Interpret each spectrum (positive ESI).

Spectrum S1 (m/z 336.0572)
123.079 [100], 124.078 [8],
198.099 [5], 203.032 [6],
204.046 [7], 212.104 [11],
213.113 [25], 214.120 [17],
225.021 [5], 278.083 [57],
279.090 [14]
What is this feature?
Unassigned. Eluted at 3.7 min.

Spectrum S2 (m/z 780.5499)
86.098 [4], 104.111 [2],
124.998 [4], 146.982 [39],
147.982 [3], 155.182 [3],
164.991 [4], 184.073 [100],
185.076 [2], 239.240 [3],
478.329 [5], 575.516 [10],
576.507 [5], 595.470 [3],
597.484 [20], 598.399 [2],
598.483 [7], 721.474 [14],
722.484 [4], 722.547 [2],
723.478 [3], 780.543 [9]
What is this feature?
Tentative composition C42H80NNaO8P+. Confidence 0.62. Eluted at 6.5 min.
Assigned peaks: 780.543 C42H80NNaO8P+ (precursor); 721.474 C39H71NaO8P+ (C3H9N lost); 164.991 C2H7NaO5P+

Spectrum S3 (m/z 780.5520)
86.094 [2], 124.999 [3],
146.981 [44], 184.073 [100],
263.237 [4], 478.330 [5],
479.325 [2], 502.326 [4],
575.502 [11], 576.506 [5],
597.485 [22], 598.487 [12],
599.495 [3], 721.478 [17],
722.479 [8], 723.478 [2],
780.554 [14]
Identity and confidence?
Tentative composition C42H80NNaO8P+. Confidence 0.62. Eluted at 6.9 min.
Assigned peaks: 780.554 C42H80NNaO8P+ (precursor); 721.478 C39H71NaO8P+ (C3H9N lost); 598.487 C33H70NNaO4P+ (C9H10O4 lost); 146.981 C2H5NaO4P+

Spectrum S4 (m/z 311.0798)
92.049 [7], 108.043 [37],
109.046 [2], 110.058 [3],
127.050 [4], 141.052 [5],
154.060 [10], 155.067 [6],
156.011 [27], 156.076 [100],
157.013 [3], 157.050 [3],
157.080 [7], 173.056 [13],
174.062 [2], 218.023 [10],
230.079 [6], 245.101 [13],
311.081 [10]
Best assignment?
[M+H]+ of C12H14N4O4S, probably Sulfadimethoxine, COc1cc(NS(=O)(=O)c2ccc(N)cc2)nc(OC)n1. Likely class: Benzene and substituted derivatives. Confidence 0.79. Eluted at 3.8 min.
Assigned peaks: 311.081 C12H15N4O4S+ (precursor); 245.101 C12H13N4O2+ (H2O2S lost); 218.023 C6H8N3O4S+ (piece *S(=O)(=O)Nc1cc(OC)nc(OC)n1); 173.056 C6H9N2O4+ (C6H6N2S lost); 156.076 C6H10N3O2+ (piece *Nc1cc(OC)nc(OC)n1); 156.011 C6H6NO2S+ (piece *S(=O)(=O)c1ccc(N)cc1); 154.060 C6H8N3O2+ (piece *Nc1cc(OC)nc(OC)n1); 127.050 C5H7N2O2+ (C7H8N2O2S lost); 108.043 C6H6NO+; 92.049 C6H6N+ (piece *c1ccc(N)cc1)
Possible structures for C12H14N4O4S [M+H]+ (probability): Sulfadimethoxine, COc1cc(NS(=O)(=O)c2ccc(N)cc2)nc(OC)n1, p=0.79; sulphamoprine, COc1cc(OC)nc(NS(=O)(=O)c2ccc(N)cc2)n1, p=0.09; Sulfadoxine, COc1ncnc(NS(=O)(=O)c2ccc(N)cc2)c1OC, p=0.05; not listed, p=0.07

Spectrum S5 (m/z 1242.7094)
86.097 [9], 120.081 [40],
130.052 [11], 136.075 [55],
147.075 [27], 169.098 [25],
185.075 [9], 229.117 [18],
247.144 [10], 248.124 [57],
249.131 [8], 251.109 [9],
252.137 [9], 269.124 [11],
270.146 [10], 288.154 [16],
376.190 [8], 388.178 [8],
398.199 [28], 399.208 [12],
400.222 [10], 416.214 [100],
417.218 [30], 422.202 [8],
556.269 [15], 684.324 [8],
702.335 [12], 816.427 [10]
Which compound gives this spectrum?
Low-mass fragments fit 120.081 C8H10N+, 86.097 C5H12N+. Often a marker: 120.081 (phenylalanine immonium); isomers are possible. Eluted at 6.2 min.

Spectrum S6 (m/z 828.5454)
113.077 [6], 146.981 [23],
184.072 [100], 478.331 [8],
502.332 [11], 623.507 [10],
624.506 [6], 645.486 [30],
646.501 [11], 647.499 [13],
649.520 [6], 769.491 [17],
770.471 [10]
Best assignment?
Tentative composition C46H80NNaO8P+. Likely class: Glycerophospholipids. A better scan would help confirm this. Confidence 0.85. Eluted at 6.9 min.
Assigned peaks: 770.471 C42H70NNaO8P+ (C4H10 lost); 146.981 C2H5NaO4P+

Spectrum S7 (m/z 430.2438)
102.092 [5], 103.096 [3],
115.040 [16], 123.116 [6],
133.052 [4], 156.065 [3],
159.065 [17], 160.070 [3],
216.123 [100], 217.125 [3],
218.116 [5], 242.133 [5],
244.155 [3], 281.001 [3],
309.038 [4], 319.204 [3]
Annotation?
[M+H]+ of C21H35NO8, probably COC(=O)CCC(=O)OCCN1C(C)(C)CC(OC(=O)CCC(=O)OC)CC1(C)C. Confidence 0.76. Eluted at 3.4 min.
Assigned peaks: 218.116 C13H16NO2+; 216.123 C10H18NO4+; 159.065 C7H11O4+ (piece *CCOC(=O)CCC(=O)OC); 123.116 C9H15+; 115.040 C5H7O3+ (piece *C(=O)CCC(=O)OC); 102.092 C5H12NO+
Possible structures for C21H35NO8 [M+H]+ (probability): COC(=O)CCC(=O)OCCN1C(C)(C)CC(OC(=O)CCC(=O)OC)CC1(C)C, p=0.76; not listed, p=0.24

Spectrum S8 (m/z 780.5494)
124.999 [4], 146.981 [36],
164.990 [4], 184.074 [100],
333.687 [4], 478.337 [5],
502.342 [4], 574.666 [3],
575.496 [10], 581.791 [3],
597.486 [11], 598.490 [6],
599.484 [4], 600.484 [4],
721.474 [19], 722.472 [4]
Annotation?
Tentative composition C42H80NNaO8P+. Confidence 0.62. Eluted at 6.1 min.
Assigned peaks: 722.472 C38H70NNaO8P+ (C4H10 lost); 721.474 C39H71NaO8P+ (C3H9N lost); 502.342 C28H50NNaO3P+; 164.990 C2H7NaO5P+; 146.981 C2H5NaO4P+

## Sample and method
Organism: Homo sapiens
MS platform: maXis
Material: plasma
Project: S aureus infection biomarkers
